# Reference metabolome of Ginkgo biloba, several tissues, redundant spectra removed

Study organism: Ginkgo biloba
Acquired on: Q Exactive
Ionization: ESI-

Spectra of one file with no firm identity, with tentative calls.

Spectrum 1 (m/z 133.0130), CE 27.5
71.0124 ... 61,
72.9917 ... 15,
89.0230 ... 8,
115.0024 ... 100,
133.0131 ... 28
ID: Precursor loses H2O to 115.0024, C2H4O2 to 72.9917. No formula scored well. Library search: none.

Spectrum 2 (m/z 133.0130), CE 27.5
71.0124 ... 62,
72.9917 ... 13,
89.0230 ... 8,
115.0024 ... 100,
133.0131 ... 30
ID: Precursor loses H2O to 115.0024, C2H4O2 to 72.9917. No formula scored well. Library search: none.

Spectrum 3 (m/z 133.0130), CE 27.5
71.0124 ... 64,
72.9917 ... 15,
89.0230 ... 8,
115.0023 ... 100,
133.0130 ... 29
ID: Precursor loses H2O to 115.0023, C2H4O2 to 72.9917. No formula scored well. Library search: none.

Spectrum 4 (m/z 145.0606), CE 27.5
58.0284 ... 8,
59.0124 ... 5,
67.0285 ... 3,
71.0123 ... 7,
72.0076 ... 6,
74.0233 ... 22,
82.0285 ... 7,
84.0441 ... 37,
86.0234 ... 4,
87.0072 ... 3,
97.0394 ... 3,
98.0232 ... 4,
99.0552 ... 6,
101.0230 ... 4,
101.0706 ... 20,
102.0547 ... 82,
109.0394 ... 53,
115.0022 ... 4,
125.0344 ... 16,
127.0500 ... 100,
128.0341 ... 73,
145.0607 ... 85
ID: Precursor loses NH3 to 128.0341, H2O to 127.0500, 2 H2O to 109.0394, HNCO to 102.0547. No formula scored well. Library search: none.

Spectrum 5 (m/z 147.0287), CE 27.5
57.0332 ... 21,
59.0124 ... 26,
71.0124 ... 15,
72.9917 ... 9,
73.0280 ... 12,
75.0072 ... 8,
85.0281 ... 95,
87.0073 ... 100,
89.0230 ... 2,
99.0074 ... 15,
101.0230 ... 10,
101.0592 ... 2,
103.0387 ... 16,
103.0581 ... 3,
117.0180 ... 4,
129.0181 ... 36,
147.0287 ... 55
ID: Precursor loses H2O to 129.0181, CO2 to 103.0387, C2H4O2 to 87.0073, C2H2O3 to 73.0280. No formula scored well. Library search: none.

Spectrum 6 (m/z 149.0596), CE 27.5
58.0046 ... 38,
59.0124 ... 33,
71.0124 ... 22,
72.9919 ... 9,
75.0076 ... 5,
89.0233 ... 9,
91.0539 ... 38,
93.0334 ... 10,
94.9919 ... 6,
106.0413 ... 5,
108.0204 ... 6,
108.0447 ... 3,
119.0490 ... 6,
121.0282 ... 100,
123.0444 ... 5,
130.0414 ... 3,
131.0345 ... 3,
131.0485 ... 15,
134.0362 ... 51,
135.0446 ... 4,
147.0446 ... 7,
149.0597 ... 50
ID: Precursor loses H2O to 131.0485, C2H4 to 121.0282, C6H6 to 71.0124. Fragments with one fitting formula: 108.0204 C4H2N3O-, 106.0413 C5H4N3-. No formula scored well. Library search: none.

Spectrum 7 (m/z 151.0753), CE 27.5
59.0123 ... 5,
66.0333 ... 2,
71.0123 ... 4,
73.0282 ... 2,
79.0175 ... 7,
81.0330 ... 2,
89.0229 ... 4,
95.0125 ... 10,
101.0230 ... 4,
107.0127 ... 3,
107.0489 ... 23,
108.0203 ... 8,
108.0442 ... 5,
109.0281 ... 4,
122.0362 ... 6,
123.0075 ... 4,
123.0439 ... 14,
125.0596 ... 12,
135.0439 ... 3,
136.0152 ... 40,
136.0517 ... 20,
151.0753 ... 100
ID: Precursor loses C2H4 to 123.0439, C4H8 to 95.0125. Fragments with one fitting formula: 122.0362 C5H4N3O-, 108.0203 C4H2N3O-. No formula scored well. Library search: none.

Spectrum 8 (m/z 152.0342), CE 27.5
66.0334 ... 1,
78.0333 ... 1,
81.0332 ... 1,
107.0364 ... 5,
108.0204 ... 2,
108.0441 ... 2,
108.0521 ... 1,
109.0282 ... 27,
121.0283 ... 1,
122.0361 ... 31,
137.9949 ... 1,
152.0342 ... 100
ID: Precursor loses HNCO to 109.0282. Fragments with one fitting formula: 122.0361 C5H4N3O-, 108.0204 C4H2N3O-, 107.0364 C4H3N4-. No formula scored well. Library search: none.

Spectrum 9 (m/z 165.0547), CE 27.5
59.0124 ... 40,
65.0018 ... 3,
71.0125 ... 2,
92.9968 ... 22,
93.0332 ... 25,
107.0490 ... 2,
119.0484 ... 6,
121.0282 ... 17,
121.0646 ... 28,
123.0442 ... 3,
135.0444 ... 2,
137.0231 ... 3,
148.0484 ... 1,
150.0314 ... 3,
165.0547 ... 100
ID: Precursor loses CO2 to 121.0646, CH2O2 to 119.0484. Fragments with one fitting formula: 150.0314 C6H4N3O2-. No formula scored well. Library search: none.

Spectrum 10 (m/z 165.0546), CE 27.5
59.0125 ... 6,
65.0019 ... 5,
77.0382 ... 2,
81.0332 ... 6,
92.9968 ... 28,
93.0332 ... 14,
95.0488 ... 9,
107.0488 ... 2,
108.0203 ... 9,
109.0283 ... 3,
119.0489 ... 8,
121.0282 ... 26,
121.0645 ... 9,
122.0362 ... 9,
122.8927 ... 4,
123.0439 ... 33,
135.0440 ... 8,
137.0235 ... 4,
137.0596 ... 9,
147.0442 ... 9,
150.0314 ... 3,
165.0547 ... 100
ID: Precursor loses H2O to 147.0442, CO to 137.0596, C2H2O to 123.0439, CO2 to 121.0645. Fragments with one fitting formula: 150.0314 C6H4N3O2-, 122.0362 C5H4N3O-, 108.0203 C4H2N3O-. No formula scored well. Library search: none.

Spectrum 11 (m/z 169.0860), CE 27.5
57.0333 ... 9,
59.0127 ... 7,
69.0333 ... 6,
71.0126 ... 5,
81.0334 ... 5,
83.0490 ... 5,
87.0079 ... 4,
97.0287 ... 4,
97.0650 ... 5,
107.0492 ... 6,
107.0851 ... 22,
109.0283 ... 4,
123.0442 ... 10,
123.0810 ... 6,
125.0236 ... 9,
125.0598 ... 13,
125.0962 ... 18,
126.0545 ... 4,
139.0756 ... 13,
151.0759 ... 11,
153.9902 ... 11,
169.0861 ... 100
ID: Precursor loses H2O to 151.0759, CH2O to 139.0756, CO2 to 125.0962, C2H6O to 123.0442. No formula scored well. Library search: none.

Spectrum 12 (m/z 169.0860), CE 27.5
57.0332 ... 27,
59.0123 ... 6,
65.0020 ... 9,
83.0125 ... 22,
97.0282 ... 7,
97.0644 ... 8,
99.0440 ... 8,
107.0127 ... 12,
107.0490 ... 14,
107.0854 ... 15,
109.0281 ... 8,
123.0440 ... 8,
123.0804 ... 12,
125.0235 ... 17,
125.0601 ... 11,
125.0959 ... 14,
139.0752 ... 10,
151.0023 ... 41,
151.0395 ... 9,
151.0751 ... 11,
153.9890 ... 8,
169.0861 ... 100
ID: Precursor loses H2O to 151.0751, CH2O to 139.0752, CO2 to 125.0959, CH2O2 to 123.0804. No formula scored well. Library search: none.

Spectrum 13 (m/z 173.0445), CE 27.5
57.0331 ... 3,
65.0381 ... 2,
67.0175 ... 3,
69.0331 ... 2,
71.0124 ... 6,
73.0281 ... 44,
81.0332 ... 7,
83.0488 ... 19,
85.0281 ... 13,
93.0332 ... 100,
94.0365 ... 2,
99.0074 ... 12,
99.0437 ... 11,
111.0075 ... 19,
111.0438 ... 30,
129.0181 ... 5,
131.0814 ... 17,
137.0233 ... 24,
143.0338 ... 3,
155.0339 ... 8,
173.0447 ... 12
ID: Precursor loses 2 H2O to 137.0233, C2H2O3 to 99.0437. No formula scored well. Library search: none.

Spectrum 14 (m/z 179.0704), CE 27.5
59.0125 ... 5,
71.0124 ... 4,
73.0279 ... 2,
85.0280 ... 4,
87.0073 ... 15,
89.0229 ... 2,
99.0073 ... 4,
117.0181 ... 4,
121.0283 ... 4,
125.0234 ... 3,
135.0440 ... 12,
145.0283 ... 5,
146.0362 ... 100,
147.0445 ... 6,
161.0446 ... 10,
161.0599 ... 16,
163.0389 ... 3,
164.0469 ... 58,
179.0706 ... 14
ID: Precursor loses H2O to 161.0599. Candidate ion formulas, none certain: C4H12N4O2P-, score 0.09. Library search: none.

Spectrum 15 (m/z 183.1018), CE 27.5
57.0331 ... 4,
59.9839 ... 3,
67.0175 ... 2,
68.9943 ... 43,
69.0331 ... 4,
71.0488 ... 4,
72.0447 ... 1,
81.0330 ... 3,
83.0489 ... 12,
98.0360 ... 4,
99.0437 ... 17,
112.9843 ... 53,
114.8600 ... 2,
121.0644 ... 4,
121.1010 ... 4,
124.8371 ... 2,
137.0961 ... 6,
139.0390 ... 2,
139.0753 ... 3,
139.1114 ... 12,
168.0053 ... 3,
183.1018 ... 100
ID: Precursor loses CO2 to 139.1114, CH2O2 to 137.0961. Fragments with one fitting formula: 98.0360 C3H4N3O-. No formula scored well. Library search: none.

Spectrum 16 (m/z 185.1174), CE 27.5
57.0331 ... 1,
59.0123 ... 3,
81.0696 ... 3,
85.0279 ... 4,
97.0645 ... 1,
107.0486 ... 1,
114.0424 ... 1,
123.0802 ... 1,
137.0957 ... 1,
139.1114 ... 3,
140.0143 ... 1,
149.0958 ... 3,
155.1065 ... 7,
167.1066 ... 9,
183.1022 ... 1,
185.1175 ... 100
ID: Precursor loses H2O to 167.1066, CH2O to 155.1065, 2 H2O to 149.0958, CH2O2 to 139.1114. No formula scored well. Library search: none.

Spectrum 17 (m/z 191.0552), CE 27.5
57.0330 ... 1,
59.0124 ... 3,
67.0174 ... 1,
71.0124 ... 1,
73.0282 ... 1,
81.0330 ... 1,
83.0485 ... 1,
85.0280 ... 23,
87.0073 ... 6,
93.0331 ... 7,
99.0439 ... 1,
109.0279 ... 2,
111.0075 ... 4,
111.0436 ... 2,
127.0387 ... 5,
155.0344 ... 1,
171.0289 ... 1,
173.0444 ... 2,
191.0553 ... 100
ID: Precursor loses CH2O2 + H2O to 127.0387, C5H8O4 to 59.0124. No formula scored well. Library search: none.

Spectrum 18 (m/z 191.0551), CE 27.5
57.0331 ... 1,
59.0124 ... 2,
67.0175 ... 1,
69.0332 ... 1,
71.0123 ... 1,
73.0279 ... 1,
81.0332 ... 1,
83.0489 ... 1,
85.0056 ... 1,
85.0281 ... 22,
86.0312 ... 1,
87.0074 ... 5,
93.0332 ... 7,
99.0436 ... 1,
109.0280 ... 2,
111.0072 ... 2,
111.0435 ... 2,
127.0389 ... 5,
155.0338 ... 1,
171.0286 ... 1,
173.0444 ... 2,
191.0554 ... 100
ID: Precursor loses H2O to 173.0444, CH2O2 + H2O to 127.0389, C5H8O4 to 59.0124. No formula scored well. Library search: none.

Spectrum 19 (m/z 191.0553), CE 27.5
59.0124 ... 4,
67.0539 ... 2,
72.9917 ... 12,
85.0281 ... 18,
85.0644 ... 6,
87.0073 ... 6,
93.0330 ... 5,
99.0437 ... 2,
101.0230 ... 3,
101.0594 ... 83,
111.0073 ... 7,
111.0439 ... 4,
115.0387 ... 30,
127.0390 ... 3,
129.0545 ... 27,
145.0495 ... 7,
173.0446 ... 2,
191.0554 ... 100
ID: Best ion formula, uncertain: C7H11O6-. This spectrum alone may not be enough to confirm it.

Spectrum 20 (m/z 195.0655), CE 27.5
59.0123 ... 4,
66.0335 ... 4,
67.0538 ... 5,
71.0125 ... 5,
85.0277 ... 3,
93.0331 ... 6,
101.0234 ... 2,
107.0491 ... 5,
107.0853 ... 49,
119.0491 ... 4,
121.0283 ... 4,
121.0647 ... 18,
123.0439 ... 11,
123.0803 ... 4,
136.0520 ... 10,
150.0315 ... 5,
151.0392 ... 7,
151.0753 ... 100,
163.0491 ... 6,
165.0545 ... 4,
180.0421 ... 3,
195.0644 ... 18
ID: Precursor loses CO2 to 151.0753, C2H2O3 to 121.0647. No formula scored well. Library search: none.

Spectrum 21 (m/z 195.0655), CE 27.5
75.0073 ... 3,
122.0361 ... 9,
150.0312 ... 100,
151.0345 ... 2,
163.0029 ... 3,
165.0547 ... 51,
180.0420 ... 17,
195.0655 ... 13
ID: Precursor loses CH2O to 165.0547. Fragments with one fitting formula: 150.0312 C6H4N3O2-, 122.0361 C5H4N3O-. No formula scored well. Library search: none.

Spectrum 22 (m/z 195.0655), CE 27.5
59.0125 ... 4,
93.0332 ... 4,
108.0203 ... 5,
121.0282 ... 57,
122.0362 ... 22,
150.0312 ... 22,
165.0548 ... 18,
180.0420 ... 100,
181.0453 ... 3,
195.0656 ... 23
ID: Precursor loses CH2O to 165.0548. Fragments with one fitting formula: 150.0312 C6H4N3O2-, 122.0362 C5H4N3O-, 108.0203 C4H2N3O-. No formula scored well. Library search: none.
